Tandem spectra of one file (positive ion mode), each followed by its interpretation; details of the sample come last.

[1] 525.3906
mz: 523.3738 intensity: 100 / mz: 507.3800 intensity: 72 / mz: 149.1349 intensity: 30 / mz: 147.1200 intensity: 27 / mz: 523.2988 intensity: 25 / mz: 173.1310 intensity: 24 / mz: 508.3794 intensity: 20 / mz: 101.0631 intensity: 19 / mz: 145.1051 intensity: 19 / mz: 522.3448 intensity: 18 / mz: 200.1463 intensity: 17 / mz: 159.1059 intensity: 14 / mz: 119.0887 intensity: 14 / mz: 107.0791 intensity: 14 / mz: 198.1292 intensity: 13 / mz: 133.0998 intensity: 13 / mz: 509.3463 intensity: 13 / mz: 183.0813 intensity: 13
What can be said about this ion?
Mass differences fit H2O to 507.3800. No formula scored well. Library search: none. Eluted at 7.4 min.

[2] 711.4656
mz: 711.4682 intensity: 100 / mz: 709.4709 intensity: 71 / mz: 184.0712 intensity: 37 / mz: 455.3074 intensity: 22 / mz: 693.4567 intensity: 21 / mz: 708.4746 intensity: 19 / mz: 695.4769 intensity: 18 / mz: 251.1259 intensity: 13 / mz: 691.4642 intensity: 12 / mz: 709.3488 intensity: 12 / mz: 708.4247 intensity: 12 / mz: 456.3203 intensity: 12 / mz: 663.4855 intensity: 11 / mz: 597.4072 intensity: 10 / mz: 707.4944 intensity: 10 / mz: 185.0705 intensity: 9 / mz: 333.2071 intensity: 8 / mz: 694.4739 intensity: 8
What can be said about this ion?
Mass differences fit H2O to 693.4567, HF to 691.4642. No formula scored well. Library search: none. Eluted at 7.4 min.

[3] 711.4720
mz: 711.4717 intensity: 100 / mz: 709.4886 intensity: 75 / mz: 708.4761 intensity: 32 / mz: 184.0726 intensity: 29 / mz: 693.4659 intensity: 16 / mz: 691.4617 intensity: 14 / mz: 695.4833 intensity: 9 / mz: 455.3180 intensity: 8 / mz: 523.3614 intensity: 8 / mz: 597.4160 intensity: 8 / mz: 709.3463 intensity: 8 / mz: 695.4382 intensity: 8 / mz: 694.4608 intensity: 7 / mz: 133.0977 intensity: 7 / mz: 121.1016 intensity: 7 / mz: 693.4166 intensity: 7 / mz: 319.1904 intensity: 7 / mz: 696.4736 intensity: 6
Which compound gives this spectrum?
Mass differences fit H2O to 693.4659, HF to 691.4617. Low-mass fragments fit 121.1016 C9H13+. No formula scored well. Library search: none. Eluted at 7.5 min.

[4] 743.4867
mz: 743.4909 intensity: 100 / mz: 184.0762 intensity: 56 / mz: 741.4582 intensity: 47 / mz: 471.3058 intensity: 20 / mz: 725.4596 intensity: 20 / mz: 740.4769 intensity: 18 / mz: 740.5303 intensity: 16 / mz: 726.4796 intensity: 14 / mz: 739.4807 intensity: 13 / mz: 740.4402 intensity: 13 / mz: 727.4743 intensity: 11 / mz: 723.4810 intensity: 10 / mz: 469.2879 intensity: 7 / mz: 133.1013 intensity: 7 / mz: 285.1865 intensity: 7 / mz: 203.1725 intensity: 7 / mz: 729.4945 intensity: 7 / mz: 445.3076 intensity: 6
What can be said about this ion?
Mass differences fit HF to 723.4810. Low-mass fragments fit 133.1013 C10H13+. No formula scored well. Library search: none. Eluted at 7.5 min.

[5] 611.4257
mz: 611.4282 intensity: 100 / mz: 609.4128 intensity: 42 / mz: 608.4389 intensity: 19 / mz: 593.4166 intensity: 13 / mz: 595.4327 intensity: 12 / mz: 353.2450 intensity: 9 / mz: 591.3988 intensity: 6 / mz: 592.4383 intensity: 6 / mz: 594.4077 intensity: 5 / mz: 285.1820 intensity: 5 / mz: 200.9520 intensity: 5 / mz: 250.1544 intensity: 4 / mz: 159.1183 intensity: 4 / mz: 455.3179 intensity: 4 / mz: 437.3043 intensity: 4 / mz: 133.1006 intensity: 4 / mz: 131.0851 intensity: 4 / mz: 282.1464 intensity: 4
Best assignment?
Best ion formula, uncertain: C36H60NaO6+. A better scan would help confirm this. Eluted at 7.6 min.

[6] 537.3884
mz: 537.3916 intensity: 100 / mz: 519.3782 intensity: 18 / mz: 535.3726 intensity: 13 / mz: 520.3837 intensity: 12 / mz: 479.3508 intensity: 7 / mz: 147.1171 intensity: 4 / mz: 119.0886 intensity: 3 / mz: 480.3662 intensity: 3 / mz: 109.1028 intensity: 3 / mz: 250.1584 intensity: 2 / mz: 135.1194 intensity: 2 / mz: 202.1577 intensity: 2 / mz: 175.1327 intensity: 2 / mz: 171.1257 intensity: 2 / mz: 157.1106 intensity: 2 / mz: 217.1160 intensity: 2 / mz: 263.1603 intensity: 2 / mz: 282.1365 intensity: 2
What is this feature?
Mass differences fit H2O to 519.3782. Tentative formulas, best first: C30H53N2O6+ (87% of fragment height). The first would be C30H52N2O6 as [M+H]+. If C30H53N2O6+: peaks explained: 519.3782 C30H51N2O5+, 480.3662 C28H50NO5+, 479.3508 C27H47N2O5+, 263.1603 C11H23N2O5+, 250.1584 C18H20N+, 217.1160 C9H17N2O4+, 202.1577 C14H20N+, 175.1327 C9H19O3+, 147.1171 C11H15+. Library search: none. Eluted at 7.5 min.

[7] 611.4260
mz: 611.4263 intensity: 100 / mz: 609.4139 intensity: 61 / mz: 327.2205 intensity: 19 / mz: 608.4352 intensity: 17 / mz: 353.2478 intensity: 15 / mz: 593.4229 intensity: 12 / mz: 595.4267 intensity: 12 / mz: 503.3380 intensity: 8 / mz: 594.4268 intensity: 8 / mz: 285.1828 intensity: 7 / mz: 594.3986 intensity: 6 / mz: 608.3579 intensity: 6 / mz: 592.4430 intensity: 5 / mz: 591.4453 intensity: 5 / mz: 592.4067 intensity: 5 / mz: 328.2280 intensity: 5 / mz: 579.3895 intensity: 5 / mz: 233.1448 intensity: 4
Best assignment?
Best ion formula, uncertain: C36H60NaO6+. A better scan would help confirm this. Eluted at 7.6 min.

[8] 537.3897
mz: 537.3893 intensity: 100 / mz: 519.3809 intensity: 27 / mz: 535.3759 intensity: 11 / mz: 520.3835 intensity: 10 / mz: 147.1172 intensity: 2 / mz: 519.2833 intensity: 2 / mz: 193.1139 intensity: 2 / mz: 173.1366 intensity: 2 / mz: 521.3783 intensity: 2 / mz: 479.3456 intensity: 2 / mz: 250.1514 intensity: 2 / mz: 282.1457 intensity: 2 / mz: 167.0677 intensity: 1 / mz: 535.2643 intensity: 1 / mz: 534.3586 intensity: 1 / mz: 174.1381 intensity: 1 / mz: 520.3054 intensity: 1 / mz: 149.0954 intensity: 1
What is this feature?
Mass differences fit H2O to 519.3809. Low-mass fragments fit 147.1172 C11H15+. No formula scored well. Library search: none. Eluted at 7.6 min.

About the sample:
Source given for the study: animalia
Instrument: maXis
Preparation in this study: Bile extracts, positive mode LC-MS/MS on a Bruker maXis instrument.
Method: positive mode LC-MS/MS, maXis
Material: bile
Dataset: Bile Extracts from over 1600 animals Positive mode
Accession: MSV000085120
